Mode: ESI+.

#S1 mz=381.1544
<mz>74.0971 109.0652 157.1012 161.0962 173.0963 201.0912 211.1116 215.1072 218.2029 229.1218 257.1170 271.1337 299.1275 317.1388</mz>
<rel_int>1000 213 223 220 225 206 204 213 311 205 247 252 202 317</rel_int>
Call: C19H25O8+; most likely C19H24O8 as [M+H]+. No structure assigned. Retention 4.2 min.
Peak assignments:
109.0652 C7H9O+
157.1012 C12H13+
161.0962 C11H13O+
173.0963 C12H13O+
201.0912 C13H13O2+ (C6H12O6 lost)
211.1116 C15H15O+ (C4H10O7 lost)
215.1072 C14H15O2+ (C5H10O6 lost)
257.1170 C16H17O3+ (C3H8O5 lost)
271.1337 C17H19O3+ (C2H6O5 lost)
317.1388 C18H21O5+ (CH2O2 + H2O lost)

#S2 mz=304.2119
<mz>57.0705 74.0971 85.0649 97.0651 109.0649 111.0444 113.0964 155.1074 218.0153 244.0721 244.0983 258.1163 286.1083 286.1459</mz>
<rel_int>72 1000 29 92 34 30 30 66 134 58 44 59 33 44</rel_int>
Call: Formula candidates: C15H30NO5+ (56% of fragment height). If C15H30NO5+: fragments: 155.1074 C9H15O2+, 97.0651 C6H9O+, 74.0971 C4H12N+, 57.0705 C4H9+. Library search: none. Retention 3.9 min.

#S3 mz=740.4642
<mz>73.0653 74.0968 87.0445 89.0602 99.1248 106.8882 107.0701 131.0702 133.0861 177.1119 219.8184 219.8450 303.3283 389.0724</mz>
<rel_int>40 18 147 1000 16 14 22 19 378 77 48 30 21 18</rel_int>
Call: [M+NH4]+ of C32H66O17, probably HO-PEG16-OH, OCCOCCOCCOCCOCCOCCOCCOCCOCCOCCOCCOCCOCCOCCOCCOCCO. Class: Organooxygen compounds. Retention 4.3 min.
Peak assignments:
73.0653 C4H9O+
87.0445 C4H7O2+
89.0602 C4H9O2+ (*CCOCCO)
133.0861 C6H13O3+ (*CCOCCOCCO)
177.1119 C8H17O4+ (*CCOCCOCCOCCO)
Candidates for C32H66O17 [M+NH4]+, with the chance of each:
HO-PEG16-OH, OCCOCCOCCOCCOCCOCCOCCOCCOCCOCCOCCOCCOCCOCCOCCOCCO (0.83)
something else (0.17)

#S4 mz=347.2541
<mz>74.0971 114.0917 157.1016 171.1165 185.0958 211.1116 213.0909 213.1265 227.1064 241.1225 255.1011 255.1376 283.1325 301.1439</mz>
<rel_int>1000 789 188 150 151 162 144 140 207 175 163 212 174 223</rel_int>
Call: C17H35N2O5+; most likely C17H31NO5 as [M+NH4]+. No structure assigned. This scan alone may not settle the call. Retention 4.1 min.
Peak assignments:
74.0971 C4H12N+
114.0917 C6H12NO+
157.1016 C12H13+ (C5H22N2O5 lost)
171.1165 C13H15+ (C4H20N2O5 lost)
185.0958 C13H13O+ (C4H22N2O4 lost)

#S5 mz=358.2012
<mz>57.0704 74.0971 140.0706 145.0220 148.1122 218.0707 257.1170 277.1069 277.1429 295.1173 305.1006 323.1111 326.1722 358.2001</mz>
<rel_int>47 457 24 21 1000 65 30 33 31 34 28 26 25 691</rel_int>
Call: Formula candidates: C21H28NO4+ (53% of fragment height). If C21H28NO4+: assigned ions: 148.1122 C10H14N+, 74.0971 C4H12N+, 57.0704 C4H9+. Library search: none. Retention 3.8 min.

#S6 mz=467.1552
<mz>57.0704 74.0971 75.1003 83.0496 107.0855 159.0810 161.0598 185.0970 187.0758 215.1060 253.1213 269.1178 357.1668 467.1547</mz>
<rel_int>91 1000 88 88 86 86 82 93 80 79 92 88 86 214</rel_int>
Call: Low-mass fragments fit 107.0855 C8H11+, 83.0496 C5H7O+, 74.0971 C4H12N+, 57.0704 C4H9+. No confident formula. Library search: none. Retention 4.2 min.

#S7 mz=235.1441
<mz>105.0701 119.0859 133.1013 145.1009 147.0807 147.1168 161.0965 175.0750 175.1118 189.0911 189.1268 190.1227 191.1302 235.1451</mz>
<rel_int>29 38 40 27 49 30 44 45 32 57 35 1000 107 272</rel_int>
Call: C13H19N2O2+; most likely C13H18N2O2 as [M+H]+. No structure assigned. Retention 4.2 min.
Peak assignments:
133.1013 C10H13+ (C3H6N2O2 lost)
147.0807 C10H11O+ (C3H8N2O lost)
161.0965 C11H13O+ (C2H6N2O lost)
175.0750 C11H11O2+ (C2H8N2 lost)
189.0911 C12H13O2+ (CH6N2 lost)
190.1227 C12H16NO+ (CH3NO lost)
191.1302 C12H17NO+•
235.1451 precursor

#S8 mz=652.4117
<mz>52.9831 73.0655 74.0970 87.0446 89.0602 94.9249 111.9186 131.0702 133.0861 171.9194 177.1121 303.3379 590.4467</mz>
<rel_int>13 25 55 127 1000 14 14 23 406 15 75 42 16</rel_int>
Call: Best ion formula, uncertain: C28H62NO15+. Class: Organooxygen compounds. Retention 4.1 min.
Peak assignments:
87.0446 C4H7O2+
89.0602 C4H9O2+
133.0861 C6H13O3+
177.1121 C8H17O4+

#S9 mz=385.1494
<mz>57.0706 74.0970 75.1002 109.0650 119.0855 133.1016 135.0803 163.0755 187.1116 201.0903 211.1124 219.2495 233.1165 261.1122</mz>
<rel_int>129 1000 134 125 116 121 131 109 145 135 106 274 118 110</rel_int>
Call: Best ion formula, uncertain: C18H25O9+. Retention 4.2 min.

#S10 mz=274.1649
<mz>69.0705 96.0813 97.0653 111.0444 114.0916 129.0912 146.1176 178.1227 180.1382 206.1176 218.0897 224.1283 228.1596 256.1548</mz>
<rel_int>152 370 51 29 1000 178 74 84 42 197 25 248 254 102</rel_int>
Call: Tentatively 6-[(6-methoxy-6-oxohexyl)amino]-6-oxohexanoic acid, COC(=O)CCCCCNC(=O)CCCCC(=O)O (C13H23NO5, [M+H]+). Class: Fatty Acyls. Retention 4.2 min.
Peak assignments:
69.0705 C5H9+
96.0813 C6H10N+ (C7H14O5 lost)
97.0653 C6H9O+ (C7H15NO4 lost)
114.0916 C6H12NO+ (C7H12O4 lost)
129.0912 C7H13O2+ (C6H11NO3 lost)
146.1176 C7H16NO2+ (C6H8O3 lost)
178.1227 C11H16NO+ (C2H8O4 lost)
180.1382 C11H18NO+ (C2H6O4 lost)
206.1176 C12H16NO2+ (CH8O3 lost)
224.1283 C12H18NO3+ (CH6O2 lost)
228.1596 C12H22NO3+ (CH2O2 lost)
256.1548 C13H22NO4+ (H2O lost)
Candidates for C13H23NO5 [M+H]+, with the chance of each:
6-[(6-methoxy-6-oxohexyl)amino]-6-oxohexanoic acid, COC(=O)CCCCCNC(=O)CCCCC(=O)O (0.67)
something else (0.33)

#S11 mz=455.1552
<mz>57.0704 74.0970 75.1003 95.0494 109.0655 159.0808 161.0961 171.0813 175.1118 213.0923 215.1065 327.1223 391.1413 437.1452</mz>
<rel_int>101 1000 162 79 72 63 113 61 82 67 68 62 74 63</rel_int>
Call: Best ion formula, uncertain: C21H27O11+. Some main peaks are unassigned, so the spectrum may be mixed. Retention 3.9 min.

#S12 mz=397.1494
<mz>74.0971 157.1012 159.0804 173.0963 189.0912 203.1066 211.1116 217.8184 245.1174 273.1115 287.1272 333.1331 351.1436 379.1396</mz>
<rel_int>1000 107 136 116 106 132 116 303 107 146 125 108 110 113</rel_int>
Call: C19H25O9+; most likely C19H24O9 as [M+H]+. No structure assigned. Retention 4.4 min.

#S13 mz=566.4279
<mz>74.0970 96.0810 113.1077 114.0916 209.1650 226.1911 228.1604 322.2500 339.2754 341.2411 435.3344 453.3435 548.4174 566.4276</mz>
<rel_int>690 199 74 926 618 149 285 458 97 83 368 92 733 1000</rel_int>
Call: Tentatively O=C1CCCCCNC(=O)CCCCCNC(=O)CCCCCNC(=O)CCCCCNC(=O)CCCCCN1 (C30H55N5O5, [M+H]+). Retention 4.3 min.
Peak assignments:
74.0970 C4H12N+
96.0810 C6H10N+
113.1077 C6H13N2+
114.0916 C6H12NO+
209.1650 C12H21N2O+
226.1911 C12H24N3O+
228.1604 C12H22NO3+
322.2500 C18H32N3O2+
435.3344 C24H43N4O3+ (C6H13NO2 lost)
453.3435 C24H45N4O4+ (C6H11NO lost)
548.4174 C30H54N5O4+ (H2O lost)
566.4276 precursor
Candidates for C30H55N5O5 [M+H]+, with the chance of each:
O=C1CCCCCNC(=O)CCCCCNC(=O)CCCCCNC(=O)CCCCCNC(=O)CCCCCN1 (0.56)
something else (0.44)

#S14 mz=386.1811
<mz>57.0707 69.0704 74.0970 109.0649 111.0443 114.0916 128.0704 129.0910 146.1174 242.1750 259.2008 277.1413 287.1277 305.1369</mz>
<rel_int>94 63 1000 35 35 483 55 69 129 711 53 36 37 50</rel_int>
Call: Best ion formula, uncertain: C18H28NO8+. Retention 4.2 min.
Peak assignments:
57.0707 C4H9+
69.0704 C5H9+
74.0970 C4H12N+
114.0916 C6H12NO+
128.0704 C6H10NO2+
129.0910 C7H13O2+
146.1174 C7H16NO2+
242.1750 C13H24NO3+ (C5H4O5 lost)

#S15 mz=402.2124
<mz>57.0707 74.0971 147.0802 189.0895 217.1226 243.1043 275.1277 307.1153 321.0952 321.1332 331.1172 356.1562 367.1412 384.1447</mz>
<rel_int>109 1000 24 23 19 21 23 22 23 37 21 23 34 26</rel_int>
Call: Low-mass fragments fit 74.0971 C4H12N+. Formula candidates: C19H32NO8+ (40% of fragment height). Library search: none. Retention 3.9 min.

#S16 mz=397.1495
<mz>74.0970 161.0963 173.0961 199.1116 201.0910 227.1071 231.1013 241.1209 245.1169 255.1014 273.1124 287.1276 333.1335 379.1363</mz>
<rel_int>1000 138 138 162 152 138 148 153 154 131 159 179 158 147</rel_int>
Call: C19H25O9+; most likely C19H24O9 as [M+H]+. No structure assigned. Retention 4.0 min.
Peak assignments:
161.0963 C11H13O+
173.0961 C12H13O+
199.1116 C14H15O+ (C5H10O8 lost)
201.0910 C13H13O2+ (C6H12O7 lost)
227.1071 C15H15O2+ (C4H10O7 lost)
231.1013 C14H15O3+ (C5H10O6 lost)
255.1014 C16H15O3+ (C3H10O6 lost)
273.1124 C16H17O4+ (C3H8O5 lost)
333.1335 C18H21O6+ (CH2O2 + H2O lost)

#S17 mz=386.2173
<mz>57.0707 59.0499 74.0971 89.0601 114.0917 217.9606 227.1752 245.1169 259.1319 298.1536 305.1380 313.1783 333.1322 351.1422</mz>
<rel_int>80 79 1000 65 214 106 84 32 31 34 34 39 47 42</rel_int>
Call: Best ion formula, uncertain: C19H32NO7+. This ion alone may not settle the call. Retention 3.9 min.
Peak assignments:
57.0707 C4H9+
59.0499 C3H7O+
74.0971 C4H12N+
89.0601 C4H9O2+
114.0917 C6H12NO+

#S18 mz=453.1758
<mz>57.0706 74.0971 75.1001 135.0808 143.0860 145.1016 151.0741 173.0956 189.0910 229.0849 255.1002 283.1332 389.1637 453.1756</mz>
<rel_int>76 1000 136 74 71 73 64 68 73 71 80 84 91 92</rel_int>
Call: Best ion formula, uncertain: C22H29O10+. This scan alone may not settle the call. Some main peaks are unassigned, so the spectrum may be mixed. Retention 4.5 min.

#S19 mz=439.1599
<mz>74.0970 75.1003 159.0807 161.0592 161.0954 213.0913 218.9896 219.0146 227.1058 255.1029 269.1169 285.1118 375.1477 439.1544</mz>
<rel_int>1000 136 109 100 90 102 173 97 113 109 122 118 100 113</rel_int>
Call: Best ion formula, uncertain: C21H27O10+. This scan alone may not settle the call. Some main peaks are unassigned, so the spectrum may be mixed. Retention 3.9 min.

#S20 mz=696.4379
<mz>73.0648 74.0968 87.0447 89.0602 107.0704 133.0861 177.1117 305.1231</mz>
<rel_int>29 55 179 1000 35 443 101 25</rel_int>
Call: [M+NH4]+ of C30H62O16, probably HO-PEG15-OH, OCCOCCOCCOCCOCCOCCOCCOCCOCCOCCOCCOCCOCCOCCOCCO. Class: Organooxygen compounds. Retention 4.2 min.
Peak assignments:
87.0447 C4H7O2+
89.0602 C4H9O2+ (*CCOCCO)
133.0861 C6H13O3+ (*CCOCCOCCO)
177.1117 C8H17O4+ (*CCOCCOCCOCCO)
Candidates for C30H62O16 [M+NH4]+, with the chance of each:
HO-PEG15-OH, OCCOCCOCCOCCOCCOCCOCCOCCOCCOCCOCCOCCOCCOCCOCCO (0.89)
something else (0.11)

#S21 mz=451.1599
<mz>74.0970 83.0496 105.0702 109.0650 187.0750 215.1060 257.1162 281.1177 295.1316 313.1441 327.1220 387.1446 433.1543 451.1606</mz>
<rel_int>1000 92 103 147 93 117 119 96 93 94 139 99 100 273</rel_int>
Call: Low-mass fragments fit 109.0650 C7H9O+, 105.0702 C8H9+, 83.0496 C5H7O+, 74.0970 C4H12N+. No confident formula. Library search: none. Retention 4.2 min.

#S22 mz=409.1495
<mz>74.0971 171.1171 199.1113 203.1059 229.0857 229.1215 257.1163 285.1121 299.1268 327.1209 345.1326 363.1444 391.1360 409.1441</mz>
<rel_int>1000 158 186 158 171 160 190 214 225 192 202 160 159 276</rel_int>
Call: Best ion formula, uncertain: C20H25O9+. This scan alone may not settle the call. Retention 4.4 min.

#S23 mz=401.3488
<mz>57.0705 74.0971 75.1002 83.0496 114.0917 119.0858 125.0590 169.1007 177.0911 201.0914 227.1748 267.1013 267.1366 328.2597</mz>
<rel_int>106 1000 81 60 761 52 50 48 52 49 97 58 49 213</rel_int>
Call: Low-mass fragments fit 119.0858 C9H11+, 114.0917 C6H12NO+, 83.0496 C5H7O+, 74.0971 C4H12N+, 57.0705 C4H9+. Formula candidates: C21H45N4O3+ (67% of fragment height). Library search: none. Retention 4.2 min.

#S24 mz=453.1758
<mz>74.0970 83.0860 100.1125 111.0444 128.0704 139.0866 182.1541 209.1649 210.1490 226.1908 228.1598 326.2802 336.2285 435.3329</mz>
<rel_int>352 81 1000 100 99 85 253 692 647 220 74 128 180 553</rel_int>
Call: Low-mass fragments fit 139.0866 C7H11N2O+, 111.0444 C6H7O2+, 100.1125 C6H14N+, 83.0860 C6H11+, 74.0970 C4H12N+. No confident formula. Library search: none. Retention 4.1 min.

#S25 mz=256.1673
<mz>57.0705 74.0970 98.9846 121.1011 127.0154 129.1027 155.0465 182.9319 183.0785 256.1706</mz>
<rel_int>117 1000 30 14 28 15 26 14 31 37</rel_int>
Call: Best ion formula, uncertain: C17H22NO+. Retention 4.5 min.
Peak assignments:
57.0705 C4H9+ (C13H13NO lost)
74.0970 C4H12N+ (C13H10O lost)
256.1706 precursor

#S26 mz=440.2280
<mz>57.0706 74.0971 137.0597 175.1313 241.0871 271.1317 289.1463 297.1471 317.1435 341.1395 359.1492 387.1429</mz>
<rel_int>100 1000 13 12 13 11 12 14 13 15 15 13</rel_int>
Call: Best ion formula, uncertain: C22H34NO8+. This scan alone may not settle the call. Retention 4.4 min.
Peak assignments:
57.0706 C4H9+
74.0971 C4H12N+

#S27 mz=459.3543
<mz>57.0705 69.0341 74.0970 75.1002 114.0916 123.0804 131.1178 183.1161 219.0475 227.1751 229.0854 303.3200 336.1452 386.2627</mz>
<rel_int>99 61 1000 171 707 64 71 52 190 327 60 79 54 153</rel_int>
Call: Low-mass fragments fit 123.0804 C8H11O+, 114.0916 C6H12NO+, 74.0970 C4H12N+, 69.0341 C4H5O+, 57.0705 C4H9+. No confident formula. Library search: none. Retention 3.9 min.

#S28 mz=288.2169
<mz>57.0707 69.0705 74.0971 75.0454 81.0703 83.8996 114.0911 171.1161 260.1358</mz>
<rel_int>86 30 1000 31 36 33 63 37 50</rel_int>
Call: Best ion formula, uncertain: C15H30NO4+. Retention 4.1 min.
Peak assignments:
57.0707 C4H9+
74.0971 C4H12N+
114.0911 C6H12NO+ (C9H18O3 lost)

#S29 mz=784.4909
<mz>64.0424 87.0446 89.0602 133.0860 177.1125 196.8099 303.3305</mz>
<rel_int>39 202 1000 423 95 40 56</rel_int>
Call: [M+NH4]+ of C34H70O18, probably HO-PEG17-OH, OCCOCCOCCOCCOCCOCCOCCOCCOCCOCCOCCOCCOCCOCCOCCOCCOCCO. Class: Organooxygen compounds. Retention 4.4 min.
Peak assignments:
87.0446 C4H7O2+
89.0602 C4H9O2+ (*CCOCCO)
133.0860 C6H13O3+ (*CCOCCOCCO)
177.1125 C8H17O4+ (*CCOCCOCCOCCO)
Candidates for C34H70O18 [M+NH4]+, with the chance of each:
HO-PEG17-OH, OCCOCCOCCOCCOCCOCCOCCOCCOCCOCCOCCOCCOCCOCCOCCOCCOCCO (0.87)
something else (0.13)

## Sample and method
Source given for the study: environmental samples
Mass spectrometer: Q Exactive
This injection: method: LC-MS/MS positive mode, Q Exactive; material: seawater dissolved organic matter (PPL extract); setting: CTD cast seawater
Project: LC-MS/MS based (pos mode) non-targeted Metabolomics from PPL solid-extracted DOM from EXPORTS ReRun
